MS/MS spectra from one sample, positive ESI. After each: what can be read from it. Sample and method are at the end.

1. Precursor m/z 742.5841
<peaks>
• productMz 262.2507 | abundance 100 | label C18H32N+
• productMz 562.5184 | abundance 81 | label C36H68NO3+ (C6H12O6 lost)
• productMz 724.5798 | abundance 65
• productMz 725.5769 | abundance 43
• productMz 544.5066 | abundance 38 | label C36H66NO2+ (C6H14O7 lost)
• productMz 280.2614 | abundance 30 | label C18H34NO+
• productMz 563.5262 | abundance 28
• productMz 663.4551 | abundance 26
• productMz 545.5149 | abundance 23 | label C33H69O5+ (C9H11NO4 lost)
• productMz 282.2797 | abundance 22 | label C18H36NO+
• productMz 233.1757 | abundance 19 | label C12H25O4+
• productMz 546.5300 | abundance 19
• productMz 263.2518 | abundance 19
• productMz 80.9402 | abundance 18
• productMz 533.5178 | abundance 17
• productMz 281.0625 | abundance 16 | label C13H13O7+
• productMz 740.5969 | abundance 16
• productMz 686.8017 | abundance 15
• productMz 300.2872 | abundance 15 | label C18H38NO2+
• productMz 161.1373 | abundance 15
• productMz 293.1406 | abundance 15
• productMz 166.1263 | abundance 14
</peaks>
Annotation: Likely the lipid HexCer 36:2;O3 (C42H79NO9, [M+H]+). Confidence 0.75. RT = 389 s

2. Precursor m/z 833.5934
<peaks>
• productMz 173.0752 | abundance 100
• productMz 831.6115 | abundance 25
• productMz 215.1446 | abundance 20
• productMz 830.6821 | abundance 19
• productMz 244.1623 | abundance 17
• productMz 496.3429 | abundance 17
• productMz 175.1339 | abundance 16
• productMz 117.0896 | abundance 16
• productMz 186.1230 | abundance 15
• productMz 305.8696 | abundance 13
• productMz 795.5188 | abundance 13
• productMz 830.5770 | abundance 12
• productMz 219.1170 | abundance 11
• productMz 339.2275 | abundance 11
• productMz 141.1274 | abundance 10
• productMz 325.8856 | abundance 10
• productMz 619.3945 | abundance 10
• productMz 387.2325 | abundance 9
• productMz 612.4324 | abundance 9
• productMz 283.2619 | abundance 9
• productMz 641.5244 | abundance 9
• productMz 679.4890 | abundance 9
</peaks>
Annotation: Best ion formula, uncertain: C48H83NO8P+. What was isolated is the M+1 isotope of that ion. RT = 390 s

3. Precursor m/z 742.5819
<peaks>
• productMz 562.5206 | abundance 100 | label C36H68NO3+ (C6H12O6 lost)
• productMz 724.5717 | abundance 76 | label C42H78NO8+ (H2O lost)
• productMz 262.2524 | abundance 51 | label C18H32N+
• productMz 725.5674 | abundance 47
• productMz 544.5141 | abundance 45
• productMz 563.5237 | abundance 43
• productMz 175.1289 | abundance 29
• productMz 545.5212 | abundance 27 | label C37H69O2+ (C5H11NO7 lost)
• productMz 434.3007 | abundance 17
• productMz 740.4734 | abundance 15
• productMz 532.5187 | abundance 14
• productMz 564.5353 | abundance 14 | label C36H70NO3+ (C6H10O6 lost)
• productMz 687.4630 | abundance 14
• productMz 686.8048 | abundance 13
• productMz 275.1914 | abundance 13
• productMz 740.6060 | abundance 13
• productMz 726.5822 | abundance 12
• productMz 342.2979 | abundance 11 | label C20H40NO3+
• productMz 742.5783 | abundance 11 | label precursor
• productMz 329.1576 | abundance 10 | label C16H25O7+
• productMz 433.3097 | abundance 9 | label C23H45O7+
• productMz 684.9498 | abundance 9
</peaks>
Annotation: Likely the lipid HexCer 36:2;O3 (C42H79NO9, [M+H]+). Confidence 0.77. RT = 390 s

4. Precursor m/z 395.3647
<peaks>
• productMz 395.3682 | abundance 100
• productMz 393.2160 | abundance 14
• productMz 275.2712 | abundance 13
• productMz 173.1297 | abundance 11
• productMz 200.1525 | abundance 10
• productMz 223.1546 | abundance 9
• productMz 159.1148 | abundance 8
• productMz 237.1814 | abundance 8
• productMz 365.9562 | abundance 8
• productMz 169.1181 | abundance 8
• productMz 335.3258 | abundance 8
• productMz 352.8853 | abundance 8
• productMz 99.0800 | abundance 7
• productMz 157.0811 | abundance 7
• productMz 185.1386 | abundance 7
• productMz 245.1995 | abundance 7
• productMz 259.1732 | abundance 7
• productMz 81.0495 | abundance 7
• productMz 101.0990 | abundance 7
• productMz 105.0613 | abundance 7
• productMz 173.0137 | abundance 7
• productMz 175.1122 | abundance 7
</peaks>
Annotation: Composition C29H47+; not identified further. A better scan would help confirm this. RT = 394 s

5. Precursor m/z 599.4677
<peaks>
• productMz 411.3638 | abundance 100 | label C29H47O+ (C9H16O4 lost)
• productMz 412.3674 | abundance 45
• productMz 597.4646 | abundance 32
• productMz 507.4232 | abundance 7
• productMz 413.3781 | abundance 4 | label C29H49O+ (C9H14O4 lost)
• productMz 599.4670 | abundance 4 | label precursor
• productMz 581.4474 | abundance 4
• productMz 508.4157 | abundance 4
• productMz 410.1364 | abundance 3
• productMz 233.1819 | abundance 2
• productMz 264.2509 | abundance 2
• productMz 177.0866 | abundance 2
• productMz 425.3856 | abundance 2
• productMz 463.2021 | abundance 2
• productMz 178.1607 | abundance 2
• productMz 229.0062 | abundance 2
• productMz 355.0375 | abundance 2
• productMz 596.4718 | abundance 2
• productMz 323.2534 | abundance 2
• productMz 401.1338 | abundance 2
• productMz 523.1509 | abundance 2
• productMz 275.2724 | abundance 2
</peaks>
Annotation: Best ion formula, uncertain: C38H63O5+. A better scan would help confirm this. Confidence 0.72. RT = 395 s.
Candidates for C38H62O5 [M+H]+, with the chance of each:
- CCC(CCC(C)C1CCC2C3C(=O)C=C4CC(OC(=O)CCCCCCCC(=O)O)CCC4(C)C3CCC12C)C(C)C (in silico) (10%)
- something else (90%)

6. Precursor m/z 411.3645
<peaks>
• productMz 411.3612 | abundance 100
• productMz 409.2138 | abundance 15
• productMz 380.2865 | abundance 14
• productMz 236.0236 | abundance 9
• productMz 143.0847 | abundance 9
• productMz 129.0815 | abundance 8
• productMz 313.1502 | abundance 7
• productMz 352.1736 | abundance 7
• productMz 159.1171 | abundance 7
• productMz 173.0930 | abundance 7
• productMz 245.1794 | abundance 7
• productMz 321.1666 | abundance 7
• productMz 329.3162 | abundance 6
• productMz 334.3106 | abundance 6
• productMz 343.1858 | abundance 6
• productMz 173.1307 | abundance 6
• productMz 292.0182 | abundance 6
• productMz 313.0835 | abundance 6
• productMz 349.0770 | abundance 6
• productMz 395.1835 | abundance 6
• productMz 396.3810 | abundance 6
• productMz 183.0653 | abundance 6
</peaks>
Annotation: Best ion formula, uncertain: C29H47O+. A better scan would help confirm this. RT = 396 s

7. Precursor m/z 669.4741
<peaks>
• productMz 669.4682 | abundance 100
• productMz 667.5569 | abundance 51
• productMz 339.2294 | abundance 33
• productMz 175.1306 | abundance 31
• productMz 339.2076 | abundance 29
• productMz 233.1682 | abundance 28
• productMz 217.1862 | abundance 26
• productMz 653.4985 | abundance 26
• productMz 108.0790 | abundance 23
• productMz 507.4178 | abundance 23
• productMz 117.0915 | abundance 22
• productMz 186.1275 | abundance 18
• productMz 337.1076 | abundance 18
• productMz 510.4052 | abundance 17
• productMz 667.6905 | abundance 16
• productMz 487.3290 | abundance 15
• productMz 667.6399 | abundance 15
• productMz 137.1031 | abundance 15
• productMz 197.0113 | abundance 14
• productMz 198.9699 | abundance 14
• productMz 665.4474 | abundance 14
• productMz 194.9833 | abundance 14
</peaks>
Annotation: Neutral losses: C6H10O5 to 507.4178. RT = 397 s

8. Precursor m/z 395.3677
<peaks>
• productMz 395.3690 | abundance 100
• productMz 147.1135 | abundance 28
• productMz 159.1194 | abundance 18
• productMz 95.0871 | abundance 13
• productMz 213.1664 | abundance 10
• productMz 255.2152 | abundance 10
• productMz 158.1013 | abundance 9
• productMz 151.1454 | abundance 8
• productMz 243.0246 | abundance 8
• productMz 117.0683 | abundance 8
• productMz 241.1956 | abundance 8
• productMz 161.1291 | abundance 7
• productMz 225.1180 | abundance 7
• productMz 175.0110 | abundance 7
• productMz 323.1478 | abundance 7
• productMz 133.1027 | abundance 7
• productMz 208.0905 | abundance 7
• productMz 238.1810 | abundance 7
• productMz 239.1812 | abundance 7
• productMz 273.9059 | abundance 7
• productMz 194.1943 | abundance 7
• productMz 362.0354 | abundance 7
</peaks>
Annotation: Best ion formula, uncertain: C29H47+. A better scan would help confirm this. RT = 403 s

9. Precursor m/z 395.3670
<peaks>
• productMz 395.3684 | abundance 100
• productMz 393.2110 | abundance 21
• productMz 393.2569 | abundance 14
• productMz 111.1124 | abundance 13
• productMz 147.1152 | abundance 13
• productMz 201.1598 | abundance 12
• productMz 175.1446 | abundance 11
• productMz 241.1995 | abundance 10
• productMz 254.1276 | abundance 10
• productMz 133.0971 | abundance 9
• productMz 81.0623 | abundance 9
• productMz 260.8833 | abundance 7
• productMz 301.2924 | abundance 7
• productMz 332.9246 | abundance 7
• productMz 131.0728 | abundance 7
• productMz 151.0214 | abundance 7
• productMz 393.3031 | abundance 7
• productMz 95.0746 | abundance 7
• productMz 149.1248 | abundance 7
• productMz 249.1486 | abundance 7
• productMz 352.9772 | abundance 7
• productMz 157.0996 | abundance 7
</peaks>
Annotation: Best ion formula, uncertain: C29H47+. A better scan would help confirm this. RT = 404 s

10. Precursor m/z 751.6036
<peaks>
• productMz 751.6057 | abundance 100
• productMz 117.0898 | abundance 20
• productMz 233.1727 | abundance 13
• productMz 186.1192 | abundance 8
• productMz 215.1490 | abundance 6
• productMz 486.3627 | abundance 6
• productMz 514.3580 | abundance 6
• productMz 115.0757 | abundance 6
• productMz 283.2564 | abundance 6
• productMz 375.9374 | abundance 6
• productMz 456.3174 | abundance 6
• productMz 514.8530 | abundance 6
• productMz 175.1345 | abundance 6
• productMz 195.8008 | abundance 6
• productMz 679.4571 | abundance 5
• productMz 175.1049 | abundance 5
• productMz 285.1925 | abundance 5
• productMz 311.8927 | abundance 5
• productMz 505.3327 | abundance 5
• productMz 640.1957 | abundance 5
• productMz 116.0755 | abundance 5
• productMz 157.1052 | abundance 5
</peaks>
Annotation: No annotation. RT = 415 s

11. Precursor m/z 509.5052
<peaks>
• productMz 509.5044 | abundance 100 | label precursor
• productMz 254.2484 | abundance 45 | label C16H32NO+
• productMz 299.3063 | abundance 34 | label C18H39N2O+
• productMz 282.2756 | abundance 28 | label C18H36NO+
• productMz 281.2908 | abundance 22 | label C18H37N2+
• productMz 255.2544 | abundance 21
• productMz 271.2713 | abundance 16 | label C16H35N2O+
• productMz 253.2634 | abundance 13 | label C16H33N2+
• productMz 485.8097 | abundance 11
• productMz 310.3140 | abundance 10
• productMz 272.2791 | abundance 9
• productMz 327.3331 | abundance 9 | label C20H43N2O+ (C12H22O lost)
• productMz 169.0874 | abundance 7
• productMz 443.8027 | abundance 6
• productMz 277.9343 | abundance 6
• productMz 222.1299 | abundance 6
• productMz 226.2292 | abundance 5
• productMz 300.3150 | abundance 5
• productMz 491.5004 | abundance 5
• productMz 97.0596 | abundance 5
• productMz 467.0735 | abundance 5
• productMz 473.6827 | abundance 5
</peaks>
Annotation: Ion C32H65N2O2+, likely [M+H]+ of C32H64N2O2; structure open. A better scan would help confirm this. Confidence 0.88. RT = 422 s.
Candidates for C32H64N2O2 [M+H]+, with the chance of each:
- N-[2-(tetradecanoylamino)ethyl]hexadecanamide, CCCCCCCCCCCCCCCC(=O)NCCNC(=O)CCCCCCCCCCCCC (45%)
- something else (55%)

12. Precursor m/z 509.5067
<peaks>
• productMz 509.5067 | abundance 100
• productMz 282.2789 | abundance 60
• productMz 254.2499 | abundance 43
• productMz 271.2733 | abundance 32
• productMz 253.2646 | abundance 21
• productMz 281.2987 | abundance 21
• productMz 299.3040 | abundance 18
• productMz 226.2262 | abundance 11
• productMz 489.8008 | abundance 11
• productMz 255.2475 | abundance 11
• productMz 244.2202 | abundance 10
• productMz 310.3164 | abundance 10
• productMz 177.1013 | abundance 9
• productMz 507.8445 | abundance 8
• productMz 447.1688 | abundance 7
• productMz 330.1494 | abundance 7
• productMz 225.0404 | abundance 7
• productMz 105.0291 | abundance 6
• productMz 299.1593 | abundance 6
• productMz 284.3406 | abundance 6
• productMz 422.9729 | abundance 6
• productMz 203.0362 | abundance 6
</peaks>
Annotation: Composition C32H65N2O2+; not identified further. A better scan would help confirm this. RT = 423 s

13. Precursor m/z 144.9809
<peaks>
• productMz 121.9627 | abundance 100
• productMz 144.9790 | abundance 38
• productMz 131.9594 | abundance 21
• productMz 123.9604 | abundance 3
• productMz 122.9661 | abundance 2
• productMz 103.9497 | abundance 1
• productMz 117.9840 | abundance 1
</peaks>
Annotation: Best ion formula, uncertain: C2H7ClO3P+. A better scan would help confirm this. Much of the strong signal is not assigned to this ion. RT = 425 s

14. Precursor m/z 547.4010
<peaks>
• productMz 305.1393 | abundance 100 | label C17H21O5+
• productMz 193.0102 | abundance 30
• productMz 323.1508 | abundance 21 | label C17H23O6+
• productMz 306.1382 | abundance 12
• productMz 307.1472 | abundance 9
• productMz 113.1265 | abundance 7
• productMz 324.1499 | abundance 7
• productMz 211.0226 | abundance 4
• productMz 545.3668 | abundance 3
• productMz 545.2661 | abundance 3
• productMz 227.1710 | abundance 3
• productMz 435.2795 | abundance 3
• productMz 245.1332 | abundance 3
• productMz 473.3565 | abundance 3
• productMz 291.2184 | abundance 2
• productMz 337.1108 | abundance 2
• productMz 528.4534 | abundance 2
• productMz 449.9930 | abundance 2
• productMz 105.0275 | abundance 2
• productMz 253.1424 | abundance 2
• productMz 527.3386 | abundance 2
• productMz 204.0458 | abundance 2
</peaks>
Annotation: Ion C33H55O6+, likely [M+H]+ of C33H54O6; structure open. A better scan would help confirm this. Confidence 0.89. RT = 432 s.
Candidates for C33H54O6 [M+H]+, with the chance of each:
- Tris(2-ethylhexyl)trimellitate, CCCCC(CC)COC(=O)c1ccc(C(=O)OCC(CC)CCCC)c(C(=O)OCC(CC)CCCC)c1 (28%)
- trioctyl benzene-1,2,4-tricarboxylate, CCCCCCCCOC(=O)c1ccc(C(=O)OCCCCCCCC)c(C(=O)OCCCCCCCC)c1 (16%)
- trioctan-2-yl benzene-1,2,4-tricarboxylate, CCCCCCC(C)OC(=O)c1ccc(C(=O)OC(C)CCCCCC)c(C(=O)OC(C)CCCCCC)c1 (3%)
- something else (53%)

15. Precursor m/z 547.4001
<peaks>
• productMz 305.1387 | abundance 100 | label C17H21O5+
• productMz 193.0083 | abundance 39
• productMz 306.1427 | abundance 33
• productMz 323.1453 | abundance 27 | label C17H23O6+
• productMz 324.1559 | abundance 13
• productMz 307.1460 | abundance 11
• productMz 95.0502 | abundance 9 | label C6H7O+
• productMz 323.1036 | abundance 8
• productMz 545.3713 | abundance 8
• productMz 281.0480 | abundance 7
• productMz 125.0805 | abundance 6
• productMz 378.9094 | abundance 6
• productMz 279.1104 | abundance 6
• productMz 90.0505 | abundance 5
• productMz 207.1006 | abundance 5 | label C12H15O3+
• productMz 293.2639 | abundance 5
• productMz 324.9098 | abundance 5
• productMz 435.2669 | abundance 5
• productMz 527.4142 | abundance 5
• productMz 249.0760 | abundance 5 | label C13H13O5+
• productMz 437.2169 | abundance 5
• productMz 449.1964 | abundance 5
</peaks>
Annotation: Ion C33H55O6+, likely [M+H]+ of C33H54O6; structure open. Class: Benzene and substituted derivatives. Confidence 0.90. RT = 433 s.
Candidates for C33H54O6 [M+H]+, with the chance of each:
- Tris(2-ethylhexyl)trimellitate, CCCCC(CC)COC(=O)c1ccc(C(=O)OCC(CC)CCCC)c(C(=O)OCC(CC)CCCC)c1 (30%)
- trioctyl benzene-1,2,4-tricarboxylate, CCCCCCCCOC(=O)c1ccc(C(=O)OCCCCCCCC)c(C(=O)OCCCCCCCC)c1 (21%)
- CCCCCC(C)COC(=O)c1ccc(C(=O)OCCC(C)CCCC)c(C(=O)OCCCCC(C)CC)c1 (7%)
- tris(2-methylheptyl) benzene-1,2,4-tricarboxylate, CCCCCC(C)COC(=O)c1ccc(C(=O)OCC(C)CCCCC)c(C(=O)OCC(C)CCCCC)c1 (6%)
- something else (36%)

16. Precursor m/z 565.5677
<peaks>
• productMz 565.5665 | abundance 100 | label precursor
• productMz 282.2794 | abundance 42 | label C18H36NO+
• productMz 310.3112 | abundance 42 | label C20H40NO+
• productMz 309.3244 | abundance 12 | label C20H41N2+
• productMz 327.3378 | abundance 11 | label C20H43N2O+
• productMz 299.3062 | abundance 10 | label C18H39N2O+
• productMz 311.3122 | abundance 8
• productMz 283.2832 | abundance 7
• productMz 281.2964 | abundance 5 | label C18H37N2+
• productMz 300.3097 | abundance 3
• productMz 265.2724 | abundance 2
• productMz 342.0748 | abundance 2
• productMz 328.3320 | abundance 1
• productMz 247.2496 | abundance 1
• productMz 547.5312 | abundance 1
• productMz 563.4736 | abundance 1
• productMz 249.2353 | abundance 1
• productMz 543.8288 | abundance 1
• productMz 284.2782 | abundance 1
• productMz 354.9144 | abundance 1
• productMz 563.3643 | abundance 1
• productMz 310.1597 | abundance 1
</peaks>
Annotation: Likely N-[2-(hexadecanoylamino)ethyl]octadecanamide, CCCCCCCCCCCCCCCCCC(=O)NCCNC(=O)CCCCCCCCCCCCCCC or a close isomer (C36H72N2O2, [M+H]+). Confidence 0.72. RT = 440 s.
Candidates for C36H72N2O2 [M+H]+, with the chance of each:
- N-[2-(hexadecanoylamino)ethyl]octadecanamide, CCCCCCCCCCCCCCCCCC(=O)NCCNC(=O)CCCCCCCCCCCCCCC (72%)
- something else (28%)

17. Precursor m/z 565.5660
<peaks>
• productMz 565.5665 | abundance 100 | label precursor
• productMz 310.3098 | abundance 63 | label C20H40NO+
• productMz 282.2797 | abundance 60 | label C18H36NO+
• productMz 311.3141 | abundance 14
• productMz 327.3340 | abundance 12 | label C20H43N2O+
• productMz 283.2821 | abundance 11
• productMz 299.3050 | abundance 10 | label C18H39N2O+
• productMz 281.2962 | abundance 9 | label C18H37N2+
• productMz 309.3286 | abundance 8
• productMz 328.3396 | abundance 4
• productMz 300.3053 | abundance 4
• productMz 547.5518 | abundance 3 | label C36H71N2O+ (H2O lost)
• productMz 312.3233 | abundance 2
• productMz 264.2685 | abundance 2
• productMz 156.1327 | abundance 1
• productMz 101.0597 | abundance 1
• productMz 237.1147 | abundance 1
• productMz 307.8733 | abundance 1
• productMz 525.4167 | abundance 1
• productMz 545.9144 | abundance 1
• productMz 562.5330 | abundance 1
• productMz 563.5910 | abundance 1
</peaks>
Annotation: Likely N-[2-(hexadecanoylamino)ethyl]octadecanamide, CCCCCCCCCCCCCCCCCC(=O)NCCNC(=O)CCCCCCCCCCCCCCC or a close isomer (C36H72N2O2, [M+H]+). Confidence 0.72. RT = 441 s.
Candidates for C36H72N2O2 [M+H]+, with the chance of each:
- N-[2-(hexadecanoylamino)ethyl]octadecanamide, CCCCCCCCCCCCCCCCCC(=O)NCCNC(=O)CCCCCCCCCCCCCCC (72%)
- something else (28%)

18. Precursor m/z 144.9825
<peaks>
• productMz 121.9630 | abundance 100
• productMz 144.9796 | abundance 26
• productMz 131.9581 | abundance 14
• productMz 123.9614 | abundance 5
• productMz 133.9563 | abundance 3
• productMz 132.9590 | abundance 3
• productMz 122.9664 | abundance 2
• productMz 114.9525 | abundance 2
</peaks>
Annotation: Best ion formula, uncertain: C5H2N2NaS+. A better scan would help confirm this. Much of the strong signal is not assigned to this ion. RT = 441 s

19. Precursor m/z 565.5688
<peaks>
• productMz 565.5671 | abundance 100 | label precursor
• productMz 310.3116 | abundance 62 | label C20H40NO+
• productMz 282.2800 | abundance 47 | label C18H36NO+
• productMz 311.3145 | abundance 14
• productMz 299.3069 | abundance 13 | label C18H39N2O+
• productMz 327.3361 | abundance 12 | label C20H43N2O+
• productMz 283.2841 | abundance 10
• productMz 309.3283 | abundance 9 | label C20H41N2+
• productMz 281.2965 | abundance 7 | label C18H37N2+
• productMz 328.3389 | abundance 5
• productMz 312.3232 | abundance 3 | label C20H42NO+
• productMz 300.3032 | abundance 2
• productMz 251.0221 | abundance 1
• productMz 545.4758 | abundance 1
• productMz 111.0742 | abundance 1
• productMz 547.5341 | abundance 1
• productMz 330.8488 | abundance 1
• productMz 292.2803 | abundance 1
• productMz 325.2074 | abundance 1
• productMz 310.2405 | abundance 1
• productMz 329.3467 | abundance 1
• productMz 282.2244 | abundance 1
</peaks>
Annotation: Likely N-[2-(hexadecanoylamino)ethyl]octadecanamide, CCCCCCCCCCCCCCCCCC(=O)NCCNC(=O)CCCCCCCCCCCCCCC or a close isomer (C36H72N2O2, [M+H]+). Confidence 0.73. RT = 442 s.
Candidates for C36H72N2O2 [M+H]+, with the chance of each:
- N-[2-(hexadecanoylamino)ethyl]octadecanamide, CCCCCCCCCCCCCCCCCC(=O)NCCNC(=O)CCCCCCCCCCCCCCC (73%)
- something else (27%)

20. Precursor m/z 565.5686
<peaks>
• productMz 565.5665 | abundance 100 | label precursor
• productMz 310.3117 | abundance 63 | label C20H40NO+
• productMz 282.2791 | abundance 53 | label C18H36NO+
• productMz 309.3260 | abundance 16 | label C20H41N2+
• productMz 283.2827 | abundance 15
• productMz 311.3127 | abundance 14
• productMz 327.3359 | abundance 14 | label C20H43N2O+
• productMz 281.2932 | abundance 12 | label C18H37N2+
• productMz 299.3020 | abundance 9 | label C18H39N2O+
• productMz 328.3419 | abundance 4
• productMz 300.3059 | abundance 3
• productMz 137.1265 | abundance 2
• productMz 547.5652 | abundance 1
• productMz 310.3584 | abundance 1
• productMz 117.9588 | abundance 1
• productMz 312.3102 | abundance 1
• productMz 485.3876 | abundance 1
• productMz 95.0819 | abundance 1
• productMz 286.0216 | abundance 1
• productMz 563.3785 | abundance 1
• productMz 191.1106 | abundance 1
• productMz 373.2254 | abundance 1
</peaks>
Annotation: Likely N-[2-(hexadecanoylamino)ethyl]octadecanamide, CCCCCCCCCCCCCCCCCC(=O)NCCNC(=O)CCCCCCCCCCCCCCC or a close isomer (C36H72N2O2, [M+H]+). Class: Fatty Acyls. Confidence 0.73. RT = 443 s.
Candidates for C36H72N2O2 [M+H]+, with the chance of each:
- N-[2-(hexadecanoylamino)ethyl]octadecanamide, CCCCCCCCCCCCCCCCCC(=O)NCCNC(=O)CCCCCCCCCCCCCCC (73%)
- something else (27%)

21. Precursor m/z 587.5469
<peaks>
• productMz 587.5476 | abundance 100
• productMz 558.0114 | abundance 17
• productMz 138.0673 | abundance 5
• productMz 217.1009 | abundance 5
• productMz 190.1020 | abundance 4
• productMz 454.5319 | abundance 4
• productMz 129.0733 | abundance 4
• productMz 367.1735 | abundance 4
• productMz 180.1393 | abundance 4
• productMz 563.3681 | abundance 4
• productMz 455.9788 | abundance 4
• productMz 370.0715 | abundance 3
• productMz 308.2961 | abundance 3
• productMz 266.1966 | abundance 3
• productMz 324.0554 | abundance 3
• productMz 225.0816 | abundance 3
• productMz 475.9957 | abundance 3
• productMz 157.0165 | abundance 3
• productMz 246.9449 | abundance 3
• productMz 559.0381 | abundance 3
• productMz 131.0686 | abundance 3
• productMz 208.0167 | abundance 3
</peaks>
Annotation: Composition C36H72N2NaO2+; not identified further. This ion alone may not settle the call. RT = 443 s

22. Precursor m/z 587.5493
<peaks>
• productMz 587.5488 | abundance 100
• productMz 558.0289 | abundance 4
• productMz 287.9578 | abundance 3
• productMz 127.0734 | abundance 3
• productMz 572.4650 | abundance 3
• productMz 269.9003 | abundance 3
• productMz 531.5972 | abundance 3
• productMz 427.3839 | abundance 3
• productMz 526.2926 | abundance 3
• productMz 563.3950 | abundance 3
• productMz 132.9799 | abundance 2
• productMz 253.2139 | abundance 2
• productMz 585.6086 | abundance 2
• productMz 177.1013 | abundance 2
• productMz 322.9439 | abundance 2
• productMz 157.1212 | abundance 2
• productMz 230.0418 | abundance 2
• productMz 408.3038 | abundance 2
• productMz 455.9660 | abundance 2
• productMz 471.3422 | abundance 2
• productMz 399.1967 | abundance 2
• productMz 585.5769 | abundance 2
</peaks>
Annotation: Composition C36H72N2NaO2+; not identified further. This ion alone may not settle the call. RT = 444 s

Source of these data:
Species: Homo sapiens
MS platform: maXis
Material: skin
Clinical group: healthy
Project: DrugMetabolism
Tags: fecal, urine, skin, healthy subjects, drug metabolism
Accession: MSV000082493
